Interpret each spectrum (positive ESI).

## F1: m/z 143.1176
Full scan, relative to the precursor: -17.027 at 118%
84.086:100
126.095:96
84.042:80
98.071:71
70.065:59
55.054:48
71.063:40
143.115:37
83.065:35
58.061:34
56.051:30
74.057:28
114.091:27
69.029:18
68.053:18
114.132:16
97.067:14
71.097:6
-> Ion formula probably C7H15N2O+. Some main peaks are unassigned, so the spectrum may be mixed. It comes off at 4.1 min. Collision energy 20.

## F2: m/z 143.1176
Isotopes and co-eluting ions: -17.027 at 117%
84.079:100 (C5H10N+ (loss of C2H5NO))
98.060:88 (C5H8NO+ (loss of C2H7N))
84.054:51
70.064:40 (C4H8N+ (loss of C3H7NO))
56.048:32 (C3H6N+ (loss of C4H9NO))
81.045:25 (C4H5N2+ (loss of C3H10O))
126.081:24
84.954:21
110.083:17
69.064:16
99.072:16
61.033:11
143.118:10 (C7H15N2O+ precursor)
100.050:9
114.085:9
56.067:8
96.072:8
69.029:5
-> Ion formula probably C7H15N2O+. A better scan would help confirm this. Estimated probability 0.83. It comes off at 4.1 min. Collision energy 20.

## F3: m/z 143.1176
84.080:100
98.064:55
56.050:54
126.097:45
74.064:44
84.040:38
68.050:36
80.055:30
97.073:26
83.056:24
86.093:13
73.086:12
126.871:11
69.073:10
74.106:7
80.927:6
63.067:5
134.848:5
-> Ion formula probably C7H15N2O+. Some main peaks are unassigned, so the spectrum may be mixed. It comes off at 4.1 min. Collision energy 20.

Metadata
Organism: Homo sapiens
Material: urine
Method: reversed phase C18 LC-MS/MS, Agilent
Sample metadata: treatment: MS/MS; chromatography: Reversed phase; Atlantis T3 reverse-phase C18 3.5µm column (2.1 by 150mm
Dataset: N-acetylisoputreanine-g-lactam Identification
Repository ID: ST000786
